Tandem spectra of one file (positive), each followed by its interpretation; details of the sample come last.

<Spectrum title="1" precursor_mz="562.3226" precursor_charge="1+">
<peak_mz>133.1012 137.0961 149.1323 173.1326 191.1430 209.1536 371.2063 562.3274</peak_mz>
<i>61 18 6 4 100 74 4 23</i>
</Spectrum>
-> Tentative formulas, best first: C27H48NO11+, score 0.83. Under C27H48NO11+: assigned ions: 209.1536 C13H21O2+, 191.1430 C13H19O+, 149.1323 C11H17+, 137.0961 C9H13O+, 133.1012 C10H13+. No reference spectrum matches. Elutes at 4.5 min.

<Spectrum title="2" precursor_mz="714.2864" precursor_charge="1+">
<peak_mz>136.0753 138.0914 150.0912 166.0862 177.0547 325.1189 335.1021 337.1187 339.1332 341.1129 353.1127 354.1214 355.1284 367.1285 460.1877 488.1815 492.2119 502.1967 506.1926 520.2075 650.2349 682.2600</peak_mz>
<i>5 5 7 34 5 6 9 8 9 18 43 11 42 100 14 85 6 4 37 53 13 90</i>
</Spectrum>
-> C35H44N3O13+; most likely C35H43N3O13 as [M+H]+. No structure assigned. Elutes at 4.5 min.
Assigned peaks: 136.0753 = C8H10NO+ | 138.0914 = C8H12NO+ | 150.0912 = C9H12NO+ | 166.0862 = C9H12NO2+ | 177.0547 = C10H9O3+ | 325.1189 = C18H17N2O4+ | 335.1021 = C19H15N2O4+ | 337.1187 = C19H17N2O4+ | 341.1129 = C18H17N2O5+ | 353.1127 = C19H17N2O5+ | 354.1214 = C19H18N2O5+• | 355.1284 = C19H19N2O5+ | 367.1285 = C20H19N2O5+ | 460.1877 = C26H26N3O5+ | 488.1815 = C27H26N3O6+ | 492.2119 = C27H30N3O6+ | 502.1967 = C28H28N3O6+ | 506.1926 = C27H28N3O7+ | 520.2075 = C28H30N3O7+ | 650.2349 = C33H36N3O11+ | 682.2600 = C34H40N3O12+

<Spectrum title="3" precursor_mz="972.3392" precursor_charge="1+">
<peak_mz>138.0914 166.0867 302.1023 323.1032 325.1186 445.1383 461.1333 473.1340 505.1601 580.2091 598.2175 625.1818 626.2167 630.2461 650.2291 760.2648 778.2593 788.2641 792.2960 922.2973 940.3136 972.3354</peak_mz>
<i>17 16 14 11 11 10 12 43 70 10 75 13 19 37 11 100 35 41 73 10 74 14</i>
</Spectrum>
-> Precursor loses CH4O to 940.3136. Small ions: 166.0867 C9H12NO2+, 138.0914 C8H12NO+. No formula scored well. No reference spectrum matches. Elutes at 4.5 min.

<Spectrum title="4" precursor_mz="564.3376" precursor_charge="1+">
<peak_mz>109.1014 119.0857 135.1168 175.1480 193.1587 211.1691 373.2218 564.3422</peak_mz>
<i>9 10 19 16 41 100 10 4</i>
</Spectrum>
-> C27H50NO11+; most likely C27H46O11 as [M+NH4]+. No structure assigned. Elutes at 4.6 min.
Assigned peaks: 109.1014 = C8H13+ | 119.0857 = C9H11+ | 135.1168 = C10H15+ | 175.1480 = C13H19+ | 193.1587 = C13H21O+ | 211.1691 = C13H23O2+ | 373.2218 = C19H33O7+ | 564.3422 = C27H50NO11+ precursor

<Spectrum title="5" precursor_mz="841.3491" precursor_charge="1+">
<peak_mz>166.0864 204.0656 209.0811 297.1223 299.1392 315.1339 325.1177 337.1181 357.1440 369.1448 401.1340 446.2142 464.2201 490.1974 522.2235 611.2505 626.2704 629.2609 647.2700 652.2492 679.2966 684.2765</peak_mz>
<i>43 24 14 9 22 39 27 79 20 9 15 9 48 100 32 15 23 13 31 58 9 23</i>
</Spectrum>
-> Tentatively COC(=O)C1C(=O)c2c([nH]c(Cc3[nH]c(C=O)c(C)c3CCOC3OC(CO)C(O)C(O)C3O)c2C)C1c1[nH]c(CC2NC(=O)C(C(O)CO)=C2C)c(C)c1CCC(=O)O or a related isomer (C41H52N4O15, [M+H]+). Class: Tetrapyrroles and derivatives. A better scan would help confirm this. Elutes at 4.6 min.
Assigned peaks: 166.0864 = C9H12NO2+ | 204.0656 = C11H10NO3+ | 209.0811 = C11H13O4+ | 299.1392 = C17H19N2O3+ | 315.1339 = C17H19N2O4+ | 325.1177 = C18H17N2O4+ | 337.1181 = C19H17N2O4+ | 357.1440 = C19H21N2O5+ | 369.1448 = C20H21N2O5+ | 446.2142 = C19H32N3O9+ | 490.1974 = C27H28N3O6+ | 522.2235 = C28H32N3O7+ | 611.2505 = C33H39O11+ | 626.2704 = C32H40N3O10+ | 652.2492 = C33H38N3O11+ | 684.2765 = C34H42N3O12+
Candidates for C41H52N4O15 [M+H]+, with the chance of each: 0.63 COC(=O)C1C(=O)c2c([nH]c(Cc3[nH]c(C=O)c(C)c3CCOC3OC(CO)C(O)C(O)C3O)c2C)C1c1[nH]c(CC2NC(=O)C(C(O)CO)=C2C)c(C)c1CCC(=O)O | 0.37 other

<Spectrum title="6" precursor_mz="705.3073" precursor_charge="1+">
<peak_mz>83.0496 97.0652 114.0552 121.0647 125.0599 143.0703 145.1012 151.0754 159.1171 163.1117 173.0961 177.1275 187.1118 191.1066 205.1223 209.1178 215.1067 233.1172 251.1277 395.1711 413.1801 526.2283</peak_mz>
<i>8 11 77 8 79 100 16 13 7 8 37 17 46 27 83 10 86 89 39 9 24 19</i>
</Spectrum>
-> Small ions: 163.1117 C11H15O+, 159.1171 C12H15+, 151.0754 C9H11O2+, 145.1012 C11H13+, 143.0703 C7H11O3+, 125.0599 C7H9O2+, 121.0647 C8H9O+, 114.0552 C5H8NO2+, 97.0652 C6H9O+, 83.0496 C5H7O+. Tentative formulas, best first: C31H49N2O16+, score 0.36. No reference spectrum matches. Elutes at 4.6 min.

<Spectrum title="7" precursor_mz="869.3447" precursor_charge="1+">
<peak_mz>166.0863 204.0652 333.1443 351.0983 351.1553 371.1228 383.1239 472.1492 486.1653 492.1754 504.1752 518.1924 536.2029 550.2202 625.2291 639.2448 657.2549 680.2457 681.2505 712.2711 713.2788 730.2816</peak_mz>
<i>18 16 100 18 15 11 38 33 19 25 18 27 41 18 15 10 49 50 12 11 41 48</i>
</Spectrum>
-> Small ions: 166.0863 C9H12NO2+. No formula scored well. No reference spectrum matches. Elutes at 4.6 min.

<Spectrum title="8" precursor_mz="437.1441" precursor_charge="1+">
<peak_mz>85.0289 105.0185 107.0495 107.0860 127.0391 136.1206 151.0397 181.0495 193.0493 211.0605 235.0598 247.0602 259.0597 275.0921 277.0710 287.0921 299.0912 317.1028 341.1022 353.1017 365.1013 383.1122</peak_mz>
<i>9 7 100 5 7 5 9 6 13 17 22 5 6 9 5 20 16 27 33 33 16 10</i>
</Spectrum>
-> Likely Nothofagin, O=C(CCc1ccc(O)cc1)c1c(O)cc(O)c(C2OC(CO)C(O)C(O)C2O)c1O or a close isomer (C21H24O10, [M+H]+). Class: Linear 1,3-diarylpropanoids. Elutes at 4.7 min.
Assigned peaks: 85.0289 = C4H5O2+ | 105.0185 = C3H5O4+ | 107.0495 = C7H7O+ | 107.0860 = C8H11+ | 127.0391 = C6H7O3+ | 151.0397 = C8H7O3+ | 181.0495 = C9H9O4+ | 193.0493 = C10H9O4+ | 211.0605 = C10H11O5+ | 235.0598 = C12H11O5+ | 247.0602 = C13H11O5+ | 259.0597 = C14H11O5+ | 275.0921 = C15H15O5+ | 277.0710 = C14H13O6+ | 287.0921 = C16H15O5+ | 299.0912 = C17H15O5+ | 317.1028 = C17H17O6+ | 341.1022 = C19H17O6+ | 353.1017 = C20H17O6+ | 365.1013 = C21H17O6+ | 383.1122 = C21H19O7+
Candidates for C21H24O10 [M+H]+, with the chance of each: 0.46 Nothofagin, O=C(CCc1ccc(O)cc1)c1c(O)cc(O)c(C2OC(CO)C(O)C(O)C2O)c1O | 0.03 Phloridzin, O=C(CCc1ccc(O)cc1)c1c(O)cc(O)cc1OC1OC(CO)C(O)C(O)C1O | 0.51 other

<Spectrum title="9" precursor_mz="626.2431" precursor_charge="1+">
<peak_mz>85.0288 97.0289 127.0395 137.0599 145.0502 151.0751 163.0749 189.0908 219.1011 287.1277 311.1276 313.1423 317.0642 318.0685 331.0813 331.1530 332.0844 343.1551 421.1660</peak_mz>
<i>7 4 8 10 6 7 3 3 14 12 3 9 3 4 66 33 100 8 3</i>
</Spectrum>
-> Small ions: 137.0599 C8H9O2+, 127.0395 C6H7O3+, 85.0288 C4H5O2+. No formula scored well. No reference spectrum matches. Elutes at 4.7 min.

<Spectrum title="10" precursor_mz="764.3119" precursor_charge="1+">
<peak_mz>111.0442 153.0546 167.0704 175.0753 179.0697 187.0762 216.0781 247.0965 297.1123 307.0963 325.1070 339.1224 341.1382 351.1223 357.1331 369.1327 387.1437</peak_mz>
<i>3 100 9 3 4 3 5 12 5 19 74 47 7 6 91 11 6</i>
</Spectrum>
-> Tentatively COc1cc(C(O)C(CO)Oc2c(OC)cc(C3Oc4c(OC)cc(C=CCO)cc4C3COC3OC(CO)C(O)C(O)C3O)cc2OC)ccc1O or a related isomer (C37H46O16, [M+NH4]+). Class: 2-arylbenzofuran flavonoids. Elutes at 4.7 min.
Assigned peaks: 153.0546 = C8H9O3+ | 167.0704 = C9H11O3+ | 247.0965 = C14H15O4+ | 297.1123 = C18H17O4+ | 307.0963 = C19H15O4+ | 325.1070 = C19H17O5+ | 339.1224 = C20H19O5+ | 341.1382 = C20H21O5+ | 351.1223 = C21H19O5+ | 357.1331 = C20H21O6+ | 369.1327 = C21H21O6+ | 387.1437 = C21H23O7+
Candidates for C37H46O16 [M+NH4]+, with the chance of each: 0.13 COc1cc(C(O)C(CO)Oc2c(OC)cc(C3Oc4c(OC)cc(C=CCO)cc4C3COC3OC(CO)C(O)C(O)C3O)cc2OC)ccc1O | 0.03 COc1cc(C(O)C(CO)Oc2c(OC)cc(C3Oc4c(OC)cc(C=CCO)cc4C3CO)cc2OC)ccc1OC1OC(CO)C(O)C(O)C1O (in silico) | 0.84 other

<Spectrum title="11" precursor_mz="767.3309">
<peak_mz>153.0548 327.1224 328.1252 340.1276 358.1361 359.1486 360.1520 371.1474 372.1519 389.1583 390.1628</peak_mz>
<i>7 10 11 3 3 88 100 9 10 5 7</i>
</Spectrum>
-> C37H52NO16+; most likely C37H48O16 as [M+NH4]+. No structure assigned. The selected precursor is its M+1 isotope peak. Elutes at 4.7 min.

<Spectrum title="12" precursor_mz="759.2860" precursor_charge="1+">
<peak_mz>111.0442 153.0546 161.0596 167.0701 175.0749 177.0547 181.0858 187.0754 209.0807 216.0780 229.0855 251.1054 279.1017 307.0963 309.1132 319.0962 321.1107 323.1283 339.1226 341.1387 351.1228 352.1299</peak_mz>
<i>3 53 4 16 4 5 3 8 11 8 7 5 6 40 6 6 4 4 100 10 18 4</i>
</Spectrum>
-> Best ion formula, uncertain: C38H47O16+. Elutes at 4.8 min.
Assigned peaks: 153.0546 = C8H9O3+ | 161.0596 = C10H9O2+ | 167.0701 = C9H11O3+ | 177.0547 = C10H9O3+ | 187.0754 = C12H11O2+ | 209.0807 = C11H13O4+ | 229.0855 = C14H13O3+ | 279.1017 = C18H15O3+ | 307.0963 = C19H15O4+ | 309.1132 = C19H17O4+ | 319.0962 = C20H15O4+ | 339.1226 = C20H19O5+ | 341.1387 = C20H21O5+ | 351.1228 = C21H19O5+

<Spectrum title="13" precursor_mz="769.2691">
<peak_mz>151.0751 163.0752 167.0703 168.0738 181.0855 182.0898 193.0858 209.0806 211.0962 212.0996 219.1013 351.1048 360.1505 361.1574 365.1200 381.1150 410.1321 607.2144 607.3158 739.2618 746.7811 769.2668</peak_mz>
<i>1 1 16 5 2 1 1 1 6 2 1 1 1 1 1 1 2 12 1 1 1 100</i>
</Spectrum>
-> C37H46NaO16+; most likely C37H46O16 as [M+Na]+. No structure assigned. This ion alone may not settle the call. Elutes at 4.8 min.
Assigned peaks: 167.0703 = C9H11O3+ | 181.0855 = C10H13O3+ | 193.0858 = C11H13O3+ | 209.0806 = C11H13O4+ | 211.0962 = C11H15O4+ | 219.1013 = C13H15O3+ | 351.1048 = C15H20NaO8+ | 361.1574 = C25H22NaO+ | 365.1200 = C16H22NaO8+ | 381.1150 = C16H22NaO9+ | 607.2144 = C31H36NaO11+ | 769.2668 = C37H46NaO16+ precursor

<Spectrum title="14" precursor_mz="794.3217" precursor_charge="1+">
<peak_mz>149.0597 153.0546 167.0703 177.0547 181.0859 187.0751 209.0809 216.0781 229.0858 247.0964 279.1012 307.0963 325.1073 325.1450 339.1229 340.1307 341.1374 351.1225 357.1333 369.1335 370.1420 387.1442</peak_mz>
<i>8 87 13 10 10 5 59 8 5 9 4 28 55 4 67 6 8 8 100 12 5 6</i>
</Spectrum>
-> Tentatively COc1cc(C(O)C(CO)Oc2c(OC)cc(C3OC(c4cc(OC)c(O)c(OC)c4)C4COCC34)cc2OC)ccc1OC1OC(CO)C(O)C(O)C1O or a related isomer (C38H48O17, [M+NH4]+). Elutes at 4.8 min.
Assigned peaks: 149.0597 = C9H9O2+ | 153.0546 = C8H9O3+ | 167.0703 = C9H11O3+ | 177.0547 = C10H9O3+ | 181.0859 = C10H13O3+ | 187.0751 = C12H11O2+ | 209.0809 = C11H13O4+ | 229.0858 = C14H13O3+ | 247.0964 = C14H15O4+ | 279.1012 = C18H15O3+ | 307.0963 = C19H15O4+ | 325.1073 = C19H17O5+ | 339.1229 = C20H19O5+ | 351.1225 = C21H19O5+ | 357.1333 = C20H21O6+ | 369.1335 = C21H21O6+ | 387.1442 = C21H23O7+

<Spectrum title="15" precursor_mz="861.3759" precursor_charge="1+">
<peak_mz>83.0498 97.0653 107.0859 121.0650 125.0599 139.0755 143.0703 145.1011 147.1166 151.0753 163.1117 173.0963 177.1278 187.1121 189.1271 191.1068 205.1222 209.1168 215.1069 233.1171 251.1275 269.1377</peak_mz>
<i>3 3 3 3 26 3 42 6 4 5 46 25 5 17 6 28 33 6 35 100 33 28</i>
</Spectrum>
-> Best ion formula, uncertain: C40H61O20+. Elutes at 4.8 min.
Assigned peaks: 125.0599 = C7H9O2+ | 143.0703 = C7H11O3+ | 145.1011 = C11H13+ | 147.1166 = C11H15+ | 151.0753 = C9H11O2+ | 163.1117 = C11H15O+ | 173.0963 = C12H13O+ | 177.1278 = C12H17O+ | 187.1121 = C13H15O+ | 189.1271 = C13H17O+ | 191.1068 = C12H15O2+ | 205.1222 = C13H17O2+ | 209.1168 = C12H17O3+ | 215.1069 = C14H15O2+ | 233.1171 = C14H17O3+ | 251.1275 = C14H19O4+ | 269.1377 = C14H21O5+
Candidates for C20H30O10 [2M+H]+, with the chance of each: 0.16 CC(C=CC(=O)O)=CC=CCC(OC1OC(CO)C(O)C(O)C1O)C(C)CC(=O)O | 0.84 other

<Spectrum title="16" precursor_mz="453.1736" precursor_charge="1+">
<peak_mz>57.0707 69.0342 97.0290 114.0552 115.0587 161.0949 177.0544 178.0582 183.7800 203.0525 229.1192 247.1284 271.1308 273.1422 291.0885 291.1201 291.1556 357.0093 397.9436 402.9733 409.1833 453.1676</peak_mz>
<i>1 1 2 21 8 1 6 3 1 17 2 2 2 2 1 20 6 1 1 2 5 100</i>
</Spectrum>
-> Precursor loses CO2 to 409.1833, C6H10O5 to 291.1201. Small ions: 114.0552 C5H8NO2+. No formula scored well. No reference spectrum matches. Elutes at 4.8 min.

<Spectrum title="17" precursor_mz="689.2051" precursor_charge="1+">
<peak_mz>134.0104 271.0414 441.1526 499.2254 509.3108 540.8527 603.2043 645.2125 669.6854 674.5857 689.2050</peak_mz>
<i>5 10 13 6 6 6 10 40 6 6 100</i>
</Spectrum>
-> Composition C31H38NaO16+; not identified further. This ion alone may not settle the call. Elutes at 4.9 min.

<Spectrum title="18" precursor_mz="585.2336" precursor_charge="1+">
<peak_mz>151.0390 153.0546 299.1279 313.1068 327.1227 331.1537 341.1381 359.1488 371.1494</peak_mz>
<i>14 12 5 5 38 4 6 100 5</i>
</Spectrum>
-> C31H37O11+; most likely C31H36O11 as [M+H]+. No structure assigned. Elutes at 4.9 min.
Assigned peaks: 151.0390 = C8H7O3+ | 153.0546 = C8H9O3+ | 299.1279 = C18H19O4+ | 313.1068 = C18H17O5+ | 327.1227 = C19H19O5+ | 341.1381 = C20H21O5+ | 359.1488 = C20H23O6+ | 371.1494 = C21H23O6+

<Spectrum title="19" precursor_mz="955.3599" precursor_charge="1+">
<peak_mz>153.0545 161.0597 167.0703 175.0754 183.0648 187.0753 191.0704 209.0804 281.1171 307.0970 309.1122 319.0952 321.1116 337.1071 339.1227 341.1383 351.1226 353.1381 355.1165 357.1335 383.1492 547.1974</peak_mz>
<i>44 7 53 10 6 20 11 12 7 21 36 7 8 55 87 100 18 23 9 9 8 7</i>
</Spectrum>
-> C48H59O20+; most likely C48H58O20 as [M+H]+. No structure assigned. Elutes at 4.9 min.
Assigned peaks: 153.0545 = C8H9O3+ | 161.0597 = C10H9O2+ | 167.0703 = C9H11O3+ | 175.0754 = C11H11O2+ | 183.0648 = C9H11O4+ | 187.0753 = C12H11O2+ | 191.0704 = C11H11O3+ | 209.0804 = C11H13O4+ | 281.1171 = C18H17O3+ | 307.0970 = C19H15O4+ | 309.1122 = C19H17O4+ | 321.1116 = C20H17O4+ | 337.1071 = C20H17O5+ | 339.1227 = C20H19O5+ | 341.1383 = C20H21O5+ | 351.1226 = C21H19O5+ | 353.1381 = C21H21O5+ | 357.1335 = C20H21O6+ | 383.1492 = C22H23O6+ | 547.1974 = C31H31O9+

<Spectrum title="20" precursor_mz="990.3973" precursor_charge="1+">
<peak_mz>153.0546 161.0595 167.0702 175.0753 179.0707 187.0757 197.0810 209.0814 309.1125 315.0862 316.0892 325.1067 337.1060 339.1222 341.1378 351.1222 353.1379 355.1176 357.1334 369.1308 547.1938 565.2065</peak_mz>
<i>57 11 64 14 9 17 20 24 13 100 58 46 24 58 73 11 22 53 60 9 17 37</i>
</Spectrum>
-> Small ions: 153.0546 C8H9O3+. No formula scored well. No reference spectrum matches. Elutes at 4.9 min.

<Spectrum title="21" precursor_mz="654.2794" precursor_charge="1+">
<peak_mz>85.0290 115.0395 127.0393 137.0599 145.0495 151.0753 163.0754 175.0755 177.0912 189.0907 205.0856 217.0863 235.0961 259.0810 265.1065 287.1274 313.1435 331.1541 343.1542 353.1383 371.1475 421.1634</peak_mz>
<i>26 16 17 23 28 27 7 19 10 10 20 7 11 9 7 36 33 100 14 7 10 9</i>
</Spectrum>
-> Small ions: 145.0495 C6H9O4+, 137.0599 C8H9O2+, 127.0393 C6H7O3+, 115.0395 C5H7O3+. No formula scored well. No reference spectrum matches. Elutes at 5.0 min.

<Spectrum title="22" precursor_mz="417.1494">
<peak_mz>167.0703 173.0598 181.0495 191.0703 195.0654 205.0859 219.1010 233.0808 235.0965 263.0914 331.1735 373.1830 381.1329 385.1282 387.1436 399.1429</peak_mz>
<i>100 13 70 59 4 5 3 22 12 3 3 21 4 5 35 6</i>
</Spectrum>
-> Tentative formulas, best first: C17H25N2O10+, score 0.22. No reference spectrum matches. Elutes at 5.0 min.

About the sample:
Source: Kerria japonica
Mass spectrometer: Orbitrap Fusion
Study design: Methanolic extracts of three plant species known to produce the moroidin peptide were analysed by mass spectrometry. The design compares different species and tissues rather than treatments.
Preparation in this study: Methanolic extracts of plant tissue analysed on an Orbitrap Fusion mass spectrometer.
Extract: methanol
Method: Orbitrap Fusion
Material: leaf
Dataset: Moroidin producing plant extracts
Keywords: moroidin
